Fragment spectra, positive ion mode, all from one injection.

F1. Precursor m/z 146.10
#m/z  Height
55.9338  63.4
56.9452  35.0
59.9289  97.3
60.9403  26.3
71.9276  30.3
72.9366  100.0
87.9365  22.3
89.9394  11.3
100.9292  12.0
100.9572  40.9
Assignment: Reads as inorganic or metal-containing ion. RT = 654 s

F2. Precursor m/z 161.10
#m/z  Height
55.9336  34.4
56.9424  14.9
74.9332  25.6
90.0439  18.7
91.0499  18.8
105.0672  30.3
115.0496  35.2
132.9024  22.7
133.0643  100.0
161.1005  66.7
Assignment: Reads as inorganic or metal-containing ion. A better scan would help confirm this. RT = 654 s

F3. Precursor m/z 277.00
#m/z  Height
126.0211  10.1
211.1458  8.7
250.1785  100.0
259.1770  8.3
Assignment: Reads as inorganic or metal-containing ion. A better scan would help confirm this. RT = 654 s

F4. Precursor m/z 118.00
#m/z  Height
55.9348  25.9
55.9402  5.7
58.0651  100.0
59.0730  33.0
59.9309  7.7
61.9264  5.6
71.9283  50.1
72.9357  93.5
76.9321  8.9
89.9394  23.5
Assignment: Reads as inorganic or metal-containing ion. RT = 654 s

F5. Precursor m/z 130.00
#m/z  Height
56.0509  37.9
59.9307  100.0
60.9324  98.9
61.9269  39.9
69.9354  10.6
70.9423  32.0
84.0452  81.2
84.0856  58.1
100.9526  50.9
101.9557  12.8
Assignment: Reads as inorganic or metal-containing ion. RT = 655 s

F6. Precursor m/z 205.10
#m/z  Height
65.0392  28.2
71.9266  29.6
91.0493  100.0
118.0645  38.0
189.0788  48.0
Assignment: Reads as inorganic or metal-containing ion. A better scan would help confirm this. RT = 654 s

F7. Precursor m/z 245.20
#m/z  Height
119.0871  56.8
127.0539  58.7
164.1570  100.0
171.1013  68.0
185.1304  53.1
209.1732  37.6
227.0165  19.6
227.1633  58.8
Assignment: Reads as inorganic or metal-containing ion. A better scan would help confirm this. RT = 655 s

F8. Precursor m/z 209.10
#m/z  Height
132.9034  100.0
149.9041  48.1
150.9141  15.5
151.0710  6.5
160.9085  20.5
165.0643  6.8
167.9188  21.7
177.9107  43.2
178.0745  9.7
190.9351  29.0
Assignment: Reads as inorganic or metal-containing ion. RT = 655 s

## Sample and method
Organism: Mus musculus
MS platform: ABI Sciex 5600 TripleTOF
Genotype: wild type
Treatment: none (chow diet)
Material: serum
Sample: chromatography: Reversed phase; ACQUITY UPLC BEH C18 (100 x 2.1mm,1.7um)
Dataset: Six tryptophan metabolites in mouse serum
